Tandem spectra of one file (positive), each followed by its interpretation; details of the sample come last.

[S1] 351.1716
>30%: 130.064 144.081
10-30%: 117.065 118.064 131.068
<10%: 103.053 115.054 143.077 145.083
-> Tentative composition C21H23N2O3+. RT 13.1 min.
Annotated peaks: 144.081 C10H10N+; 130.064 C9H8N+; 118.064 C8H8N+; 117.065 C4H9N2O2+; 115.054 C9H7+; 103.053 C8H7+
Possible structures for C21H22N2O3 [M+H]+ (probability): OCCc1c(C(c2c[nH]c3ccccc23)C(O)CO)[nH]c2ccccc12 0.21; 5,5-bis(1H-indol-3-yl)pentane-1,2,3-triol, OCC(O)C(O)CC(c1c[nH]c2ccccc12)c1c[nH]c2ccccc12 0.03; none of these 0.76

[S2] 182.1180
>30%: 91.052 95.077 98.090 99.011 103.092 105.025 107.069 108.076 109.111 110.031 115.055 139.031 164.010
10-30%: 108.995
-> C10H16NO2+; most likely C10H15NO2 as [M+H]+. No structure assigned. Much of the strong signal is not assigned to this ion. RT 12.5 min.

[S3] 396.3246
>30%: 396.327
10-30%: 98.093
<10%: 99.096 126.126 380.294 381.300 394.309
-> Tentative composition C27H42NO+. This scan alone may not settle the call. RT 13.0 min.

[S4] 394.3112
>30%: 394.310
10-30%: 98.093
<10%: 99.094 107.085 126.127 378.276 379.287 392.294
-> C27H40NO+; most likely C27H39NO as [M+H]+. No structure assigned. RT 12.4 min.

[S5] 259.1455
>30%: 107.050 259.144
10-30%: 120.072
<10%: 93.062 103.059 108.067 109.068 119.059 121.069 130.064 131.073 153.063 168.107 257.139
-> Tentative composition C15H19N2O2+. RT 13.2 min.

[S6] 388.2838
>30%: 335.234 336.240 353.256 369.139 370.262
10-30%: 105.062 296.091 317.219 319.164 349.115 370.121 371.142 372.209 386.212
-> Tentative composition C24H38NO3+. This scan alone may not settle the call. RT 13.1 min.

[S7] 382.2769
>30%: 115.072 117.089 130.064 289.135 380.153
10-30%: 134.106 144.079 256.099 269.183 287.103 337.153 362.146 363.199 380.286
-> Fragments with one fitting formula: 130.064 C9H8N+. Commonly read as 130.064 (indole methylene), though other structures fit. RT 13.2 min.

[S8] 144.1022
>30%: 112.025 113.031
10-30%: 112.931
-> Composition C7H14NO2+; not identified further. Much of the strong signal is not assigned to this ion. RT 13.3 min.

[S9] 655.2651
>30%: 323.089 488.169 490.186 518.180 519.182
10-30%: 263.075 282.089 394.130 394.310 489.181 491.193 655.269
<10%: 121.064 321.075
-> Tentative composition C37H39N2O9+. RT 12.5 min.
Annotated peaks: 655.269 C37H39N2O9+ (precursor); 518.180 C29H28NO8+; 491.193 C31H27N2O4+; 490.186 C28H28NO7+; 488.169 C28H26NO7+; 323.089 C19H15O5+; 321.075 C19H13O5+; 282.089 C20H12NO+; 263.075 C10H15O8+; 121.064 C8H9O+

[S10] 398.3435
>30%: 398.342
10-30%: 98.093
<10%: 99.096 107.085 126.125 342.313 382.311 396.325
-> Composition C27H44NO+; not identified further. RT 13.3 min.

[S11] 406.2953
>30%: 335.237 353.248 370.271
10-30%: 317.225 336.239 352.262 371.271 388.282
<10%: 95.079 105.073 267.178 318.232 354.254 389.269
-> Tentative composition C24H40NO4+. RT 13.1 min.
Annotated peaks: 389.269 C24H37O4+ (loss of NH3); 388.282 C24H38NO3+ (loss of H2O); 370.271 C24H36NO2+ (loss of 2 H2O); 353.248 C24H33O2+ (loss of 2 H2O + NH3); 352.262 C24H34NO+ (loss of 3 H2O); 335.237 C24H31O+ (loss of H9NO3); 317.225 C24H29+ (loss of H11NO4)
Possible structures for C24H39NO4 [M+H]+ (probability): CC(CCC(N)=O)C1CCC2C3C(=O)CC4CC(O)CCC4(C)C3CC(O)C12C (in silico) 0.18; none of these 0.82

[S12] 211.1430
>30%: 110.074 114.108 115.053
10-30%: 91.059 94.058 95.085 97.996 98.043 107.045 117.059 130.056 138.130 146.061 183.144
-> Fragments with one fitting formula: 95.085 C7H11+. RT 12.8 min.

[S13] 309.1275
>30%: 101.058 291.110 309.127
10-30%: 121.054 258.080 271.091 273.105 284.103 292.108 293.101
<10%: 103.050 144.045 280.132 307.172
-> Mass differences fit 2 H2O to 273.105. RT 12.7 min.

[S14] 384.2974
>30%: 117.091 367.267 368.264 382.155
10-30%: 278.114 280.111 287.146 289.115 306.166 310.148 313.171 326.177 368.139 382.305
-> Tentative composition C18H42NO7+. RT 12.7 min.

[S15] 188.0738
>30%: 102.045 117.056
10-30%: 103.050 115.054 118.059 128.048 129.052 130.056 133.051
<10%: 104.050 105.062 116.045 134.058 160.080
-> Tentative formulas, best first: C8H14NO2S+ 0.14. RT 13.1 min.

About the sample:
Organism or sample type: Bacteria (unidentified marine isolate)
Acquired on: micrOTOF-Q II
Preparation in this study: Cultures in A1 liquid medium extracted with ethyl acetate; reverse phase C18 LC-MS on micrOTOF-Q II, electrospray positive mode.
Medium: A1 liquid medium
Method: C18 reverse phase, ESI positive, micrOTOF-Q II
Extract: ethyl acetate
Insecticidal activity class: C
Material: bacterial culture extract
Data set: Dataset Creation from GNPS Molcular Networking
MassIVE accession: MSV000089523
